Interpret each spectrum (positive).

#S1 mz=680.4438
79.055[1%]
81.070[9%] C6H9+
83.086[2%]
85.065[1%]
87.044[19%] C4H7O2+
89.060[100%] C4H9O2+
99.081[24%] C6H11O+
103.075[2%]
107.070[3%]
113.096[3%]
117.091[2%]
131.070[5%] C6H11O3+
133.086[78%] C6H13O3+
141.091[1%]
143.107[13%] C8H15O2+
151.096[2%]
175.097[3%]
177.112[19%] C8H17O4+
187.133[9%] C10H19O3+
195.123[1%]
221.139[3%]
231.159[3%]
239.149[3%]
283.175[4%] C12H27O7+
293.195[1%]
327.201[3%]
447.347[2%]
663.417[10%] C30H63O15+ loss of NH3
ID: Tentatively OCCOCCOCCOCCOCCOCCOCCCCOCCOCCOCCOCCOCCOCCOCCO or a related isomer (C30H62O15, [M+NH4]+). Likely class: Organooxygen compounds. Confidence 0.52. Observed at 337 s.
Candidates for C30H62O15 [M+NH4]+, with the chance of each: CCOCCOCCOCCOCCOCCOCCOCCOCCOCCOCCOCCOCCOCCOCCO (30%) | OCCOCCOCCOCCOCCOCCOCCCCOCCOCCOCCOCCOCCOCCOCCO (17%) | none of these (53%)

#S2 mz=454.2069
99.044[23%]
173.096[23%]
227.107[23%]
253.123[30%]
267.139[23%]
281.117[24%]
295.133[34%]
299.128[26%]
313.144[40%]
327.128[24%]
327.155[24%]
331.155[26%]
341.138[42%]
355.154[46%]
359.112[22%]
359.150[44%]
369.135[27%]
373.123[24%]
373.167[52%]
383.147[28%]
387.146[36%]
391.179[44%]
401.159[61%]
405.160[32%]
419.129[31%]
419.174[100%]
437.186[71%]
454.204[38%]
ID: Likely formula C22H28O9 ([M+NH4]+, ion C22H32NO9+). Observed at 345 s.

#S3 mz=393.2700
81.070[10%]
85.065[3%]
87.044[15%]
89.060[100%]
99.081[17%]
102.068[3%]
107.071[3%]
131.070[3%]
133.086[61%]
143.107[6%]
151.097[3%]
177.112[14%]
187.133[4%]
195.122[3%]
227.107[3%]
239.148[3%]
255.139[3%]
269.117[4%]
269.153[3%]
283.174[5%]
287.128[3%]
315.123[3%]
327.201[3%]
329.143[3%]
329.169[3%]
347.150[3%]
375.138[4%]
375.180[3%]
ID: Fragments with one fitting formula: 143.107 C8H15O2+, 133.086 C6H13O3+, 99.081 C6H11O+, 89.060 C4H9O2+, 87.044 C4H7O2+, 81.070 C6H9+. Commonly read as 133.086 (polyethylene glycol unit), 89.060 (polyethylene glycol unit), though other structures fit. Formula: undetermined. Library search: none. Observed at 349 s.

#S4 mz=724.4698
81.070[10%] C6H9+
83.086[1%]
85.065[2%]
87.044[20%] C4H7O2+
89.060[100%] C4H9O2+
99.081[20%] C6H11O+
103.075[2%]
107.070[3%]
113.096[3%]
117.091[2%]
131.070[5%] C6H11O3+
133.086[79%] C6H13O3+
141.091[1%]
143.107[11%] C8H15O2+
151.097[2%]
175.097[3%]
177.112[18%] C8H17O4+
187.133[7%] C10H19O3+
195.123[1%]
221.139[3%]
231.160[3%]
239.149[2%]
283.175[3%]
293.196[1%]
327.202[3%]
371.230[1%]
447.347[2%]
707.443[6%] C32H67O16+ loss of NH3
ID: Ion formula probably C32H70NO16+. Confidence 0.59. Observed at 343 s.
Candidates for C32H66O16 [M+NH4]+, with the chance of each: OCCOCCOCCOCCOCCOCCOCCOCCCCOCCOCCOCCOCCOCCOCCOCCO (in silico) (11%) | CCOCCOCCOCCOCCOCCOCCOCCOCCOCCOCCOCCOCCOCCOCCOCCO (4%) | none of these (85%)

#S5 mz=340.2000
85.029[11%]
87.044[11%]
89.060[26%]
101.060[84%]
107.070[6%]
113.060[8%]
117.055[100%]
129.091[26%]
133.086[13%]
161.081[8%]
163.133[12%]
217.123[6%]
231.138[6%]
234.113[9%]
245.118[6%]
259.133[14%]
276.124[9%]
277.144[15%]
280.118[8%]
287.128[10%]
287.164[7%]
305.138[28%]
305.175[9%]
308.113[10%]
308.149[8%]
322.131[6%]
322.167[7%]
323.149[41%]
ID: Fragments with one fitting formula: 163.133 C8H19O3+, 161.081 C7H13O4+, 133.086 C6H13O3+, 129.091 C7H13O2+, 117.055 C5H9O3+, 113.060 C6H9O2+, 107.070 C4H11O3+, 101.060 C5H9O2+, 89.060 C4H9O2+, 87.044 C4H7O2+, 85.029 C4H5O2+. Commonly read as 89.060 (polyethylene glycol unit), though other structures fit. Formula: undetermined. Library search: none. Observed at 336 s.

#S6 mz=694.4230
81.070[5%] C6H9+
85.065[3%]
87.044[100%] C4H7O2+
89.060[100%] C4H9O2+
95.086[3%]
99.044[50%] C5H7O2+
99.081[11%] C6H11O+
101.059[5%] C5H9O2+
103.039[13%] C4H7O3+
109.064[3%]
113.060[4%]
117.055[13%] C5H9O3+
131.070[42%] C6H11O3+
133.086[77%] C6H13O3+
143.107[4%] C8H15O2+
151.097[3%]
163.076[3%]
175.097[18%] C8H15O4+
177.113[16%] C8H17O4+
182.010[3%]
187.133[3%]
191.071[3%]
219.124[3%]
220.117[3%]
263.150[3%]
331.277[3%]
447.343[8%]
627.207[3%]
ID: Likely formula C30H60O16 ([M+NH4]+, ion C30H64NO16+). This scan alone may not settle the call. Confidence 0.71. Observed at 338 s.

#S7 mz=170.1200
79.054[41%] C6H7+ loss of C3H9NO2
81.070[10%] C6H9+ loss of C3H7NO2
82.065[4%] C5H8N+ loss of C4H8O2
83.049[3%]
83.086[56%] C6H11+ loss of C3H5NO2
86.060[12%] C4H8NO+ loss of C5H8O
91.054[4%]
93.070[21%] C7H9+ loss of C2H7NO2
97.101[100%] C7H13+ loss of C2H3NO2
100.076[7%] C5H10NO+ loss of C4H6O
100.112[12%] C6H14N+ loss of C3H2O2
107.086[85%] C8H11+ loss of CH5NO2
109.065[3%]
109.101[10%] C8H13+ loss of CH3NO2
110.060[3%]
111.044[3%]
111.081[5%] C7H11O+ loss of C2H5NO
117.070[5%] C9H9+ loss of 2 H2O + NH3
124.112[48%] C8H14N+ loss of CH2O2
125.096[92%] C8H13O+ loss of CH3NO
128.070[5%] C6H10NO2+ loss of C3H6
135.080[40%] C9H11O+ loss of H2O + NH3
138.001[10%]
142.123[32%] C8H16NO+ loss of CO
152.107[10%] C9H14NO+ loss of H2O
152.144[13%]
153.091[18%] C9H13O2+ loss of NH3
170.118[70%] C9H16NO2+ precursor
ID: Likely formula C9H15NO2 ([M+H]+, ion C9H16NO2+). Confidence 0.81. Observed at 335 s.

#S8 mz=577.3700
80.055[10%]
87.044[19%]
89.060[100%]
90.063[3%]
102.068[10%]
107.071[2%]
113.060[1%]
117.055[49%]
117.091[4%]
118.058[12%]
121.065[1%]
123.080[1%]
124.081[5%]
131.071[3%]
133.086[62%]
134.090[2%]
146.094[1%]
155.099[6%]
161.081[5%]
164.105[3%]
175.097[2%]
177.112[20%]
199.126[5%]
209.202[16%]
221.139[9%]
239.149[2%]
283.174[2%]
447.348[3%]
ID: Fragments with one fitting formula: 133.086 C6H13O3+, 117.055 C5H9O3+, 89.060 C4H9O2+, 87.044 C4H7O2+. Commonly read as 133.086 (polyethylene glycol unit), 89.060 (polyethylene glycol unit), though other structures fit. Ranked ion formulas (unconfirmed): C28H53N2O10+, score 0.38. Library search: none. Observed at 346 s.

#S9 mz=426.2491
99.044[3%]
257.117[1%]
258.149[5%]
262.180[2%]
266.107[2%]
285.149[2%]
290.175[54%] C17H24NO3+
299.128[2%]
303.123[1%]
313.143[2%]
317.139[1%]
322.202[92%] C18H28NO4+
327.159[2%]
331.117[2%]
331.154[2%]
345.133[2%]
345.170[3%]
349.128[1%]
359.149[2%]
363.143[2%]
363.181[2%]
373.167[3%]
377.163[1%]
391.137[3%]
391.176[4%]
409.139[3%]
409.188[2%]
426.248[100%] C22H36NO7+ precursor
ID: Ion formula probably C22H36NO7+. The call may need more than this one scan. Confidence 0.61. Observed at 348 s.

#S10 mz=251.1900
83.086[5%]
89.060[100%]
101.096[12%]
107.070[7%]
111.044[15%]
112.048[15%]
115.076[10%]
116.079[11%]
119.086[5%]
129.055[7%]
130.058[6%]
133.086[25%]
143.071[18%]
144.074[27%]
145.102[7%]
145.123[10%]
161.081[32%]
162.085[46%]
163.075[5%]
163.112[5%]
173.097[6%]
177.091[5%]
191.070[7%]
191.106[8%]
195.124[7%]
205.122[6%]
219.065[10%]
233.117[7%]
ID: Fragments with one fitting formula: 101.096 C6H13O+. Formula: undetermined. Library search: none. Observed at 339 s.

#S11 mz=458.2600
87.044[45%] C4H7O2+
89.060[2%]
99.044[78%] C5H7O2+
103.075[1%]
117.055[100%] C5H9O3+
127.075[3%]
131.070[22%] C6H11O3+
133.086[2%]
143.070[1%]
161.081[10%] C7H13O4+
175.097[5%] C8H15O4+
249.134[1%]
409.207[1%]
458.260[4%] C19H40NO11+ precursor
ID: Tentatively COC(=O)CCOCCOCCOCCOCCOCCOCCOCC(=O)OC or a related isomer (C19H36O11, [M+NH4]+). Likely class: Carboxylic acids and derivatives. Confidence 0.51. Observed at 336 s.
Candidates for C19H36O11 [M+NH4]+, with the chance of each: COC(=O)CCOCCOCCOCCOCCOCCOCCOCCC(=O)O (22%) | COC(=O)CCOCCOCCOCCOCCOCCOCCOCC(=O)OC (14%) | none of these (64%)

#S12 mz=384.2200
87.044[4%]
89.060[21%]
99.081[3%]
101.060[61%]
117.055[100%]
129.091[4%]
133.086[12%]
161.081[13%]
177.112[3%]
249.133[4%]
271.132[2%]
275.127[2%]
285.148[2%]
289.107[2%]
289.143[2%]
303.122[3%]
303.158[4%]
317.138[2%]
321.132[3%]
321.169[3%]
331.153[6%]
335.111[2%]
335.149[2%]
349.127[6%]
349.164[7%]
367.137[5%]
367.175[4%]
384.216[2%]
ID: Fragments with one fitting formula: 161.081 C7H13O4+, 133.086 C6H13O3+, 117.055 C5H9O3+, 101.060 C5H9O2+, 89.060 C4H9O2+. Commonly read as 89.060 (polyethylene glycol unit), though other structures fit. Ranked ion formulas (unconfirmed): C20H34NO4S+, score 0.28. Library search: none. Observed at 348 s.

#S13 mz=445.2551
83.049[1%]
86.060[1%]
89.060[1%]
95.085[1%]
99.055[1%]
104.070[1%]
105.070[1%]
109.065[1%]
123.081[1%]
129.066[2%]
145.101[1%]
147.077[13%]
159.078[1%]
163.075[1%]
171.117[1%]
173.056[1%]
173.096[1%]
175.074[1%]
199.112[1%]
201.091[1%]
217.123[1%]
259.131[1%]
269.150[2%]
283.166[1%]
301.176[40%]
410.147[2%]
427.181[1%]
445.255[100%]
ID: Ranked ion formulas (unconfirmed): C21H37N2O8+, score 0.56. If right, neutral C21H36N2O8, [M+H]+. Under C21H37N2O8+: main product ions: 301.176 C14H25N2O5+, 147.077 C5H11N2O3+, 129.066 C5H9N2O2+. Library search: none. Observed at 349 s.

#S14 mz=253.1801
88.022[13%]
93.070[12%] C7H9+
95.086[13%] C7H11+
99.081[17%] C6H11O+
105.070[17%] C8H9+
107.086[14%] C8H11+
109.065[15%] C7H9O+
119.086[24%] C9H11+
121.101[12%] C9H13+
123.081[20%] C8H11O+
133.101[17%] C10H13+
137.096[13%] C9H13O+
147.081[23%]
147.117[14%] C11H15+
151.076[17%] C9H11O2+
161.096[14%]
165.091[16%] C10H13O2+ loss of C5H12O
175.076[18%]
175.112[20%] C12H15O+ loss of C3H10O2
177.128[37%] C12H17O+ loss of C3H8O2
189.128[12%] C13H17O+ loss of C2H8O2
193.086[26%]
193.122[12%] C12H17O2+ loss of C3H8O
193.159[32%] C13H21O+ loss of C2H4O2
207.102[15%]
221.080[12%]
221.154[100%] C14H21O2+ loss of CH4O
235.133[27%]
ID: Likely formula C15H24O3 ([M+H]+, ion C15H25O3+). Confidence 0.88. Observed at 348 s.

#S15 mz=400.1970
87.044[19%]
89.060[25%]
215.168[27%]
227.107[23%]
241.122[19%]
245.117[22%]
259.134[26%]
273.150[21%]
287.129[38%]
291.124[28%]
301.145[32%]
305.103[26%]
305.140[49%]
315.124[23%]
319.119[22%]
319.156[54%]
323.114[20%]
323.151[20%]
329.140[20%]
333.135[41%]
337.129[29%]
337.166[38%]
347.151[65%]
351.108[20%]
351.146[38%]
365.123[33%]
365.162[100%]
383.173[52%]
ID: Likely formula C19H26O8 ([M+NH4]+, ion C19H30NO8+). Observed at 342 s.

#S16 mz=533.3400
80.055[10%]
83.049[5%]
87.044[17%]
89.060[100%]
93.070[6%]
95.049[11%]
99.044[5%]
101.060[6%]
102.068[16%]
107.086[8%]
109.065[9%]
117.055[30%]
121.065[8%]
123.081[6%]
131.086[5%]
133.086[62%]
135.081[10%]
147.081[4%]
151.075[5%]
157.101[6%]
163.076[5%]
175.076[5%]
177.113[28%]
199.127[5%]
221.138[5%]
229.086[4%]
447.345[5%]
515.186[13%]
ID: Fragments with one fitting formula: 157.101 C12H13+, 135.081 C9H11O+, 133.086 C6H13O3+, 131.086 C10H11+, 123.081 C8H11O+, 121.065 C8H9O+, 117.055 C5H9O3+, 109.065 C7H9O+, 107.086 C8H11+, 101.060 C5H9O2+, 99.044 C5H7O2+, 95.049 C6H7O+, 93.070 C7H9+, 89.060 C4H9O2+, 87.044 C4H7O2+, 83.049 C5H7O+. Commonly read as 133.086 (polyethylene glycol unit), 89.060 (polyethylene glycol unit), though other structures fit. Formula: undetermined. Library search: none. Observed at 339 s.

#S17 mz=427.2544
81.070[23%] C6H9+
89.060[58%] C4H9O2+
99.081[37%] C6H11O+
109.065[16%] C7H9O+
117.055[100%] C5H9O3+
123.080[15%] C8H11O+
133.086[50%] C6H13O3+
159.081[16%] C11H11O+
161.096[17%] C11H13O+
173.097[16%] C12H13O+
199.112[17%] C14H15O+
201.091[16%] C13H13O2+
215.107[20%] C14H15O2+
243.101[17%]
257.117[22%]
275.128[15%]
285.112[18%]
285.148[17%]
289.107[16%]
303.123[16%]
323.205[18%]
331.118[20%]
331.154[16%]
349.127[18%]
363.145[17%]
392.133[18%]
392.178[16%]
427.251[37%] C19H39O10+ precursor
ID: Ion formula probably C19H39O10+. This ion alone may not settle the call. Confidence 0.58. Observed at 336 s.

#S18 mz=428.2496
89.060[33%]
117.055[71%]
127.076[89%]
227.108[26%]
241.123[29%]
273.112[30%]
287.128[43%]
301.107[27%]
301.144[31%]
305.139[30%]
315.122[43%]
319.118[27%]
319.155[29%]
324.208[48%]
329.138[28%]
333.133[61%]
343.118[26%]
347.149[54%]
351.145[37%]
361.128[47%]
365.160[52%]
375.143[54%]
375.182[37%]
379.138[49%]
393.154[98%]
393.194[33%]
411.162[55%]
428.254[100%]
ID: Fragments with one fitting formula: 127.076 C7H11O2+, 117.055 C5H9O3+, 89.060 C4H9O2+. Commonly read as 89.060 (polyethylene glycol unit), though other structures fit. Formula: undetermined. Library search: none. Observed at 347 s.

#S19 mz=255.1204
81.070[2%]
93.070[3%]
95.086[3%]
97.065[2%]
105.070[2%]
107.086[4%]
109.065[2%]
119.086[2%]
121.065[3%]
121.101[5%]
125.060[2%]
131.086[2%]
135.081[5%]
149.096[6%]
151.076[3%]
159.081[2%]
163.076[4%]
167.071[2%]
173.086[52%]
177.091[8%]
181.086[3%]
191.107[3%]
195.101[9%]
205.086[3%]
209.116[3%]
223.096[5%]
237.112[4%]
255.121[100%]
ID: Ion formula probably C11H20NaO5+. This scan alone may not settle the call. Observed at 339 s.

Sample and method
Source given for the study: environmental samples
MS platform: Q Exactive
Study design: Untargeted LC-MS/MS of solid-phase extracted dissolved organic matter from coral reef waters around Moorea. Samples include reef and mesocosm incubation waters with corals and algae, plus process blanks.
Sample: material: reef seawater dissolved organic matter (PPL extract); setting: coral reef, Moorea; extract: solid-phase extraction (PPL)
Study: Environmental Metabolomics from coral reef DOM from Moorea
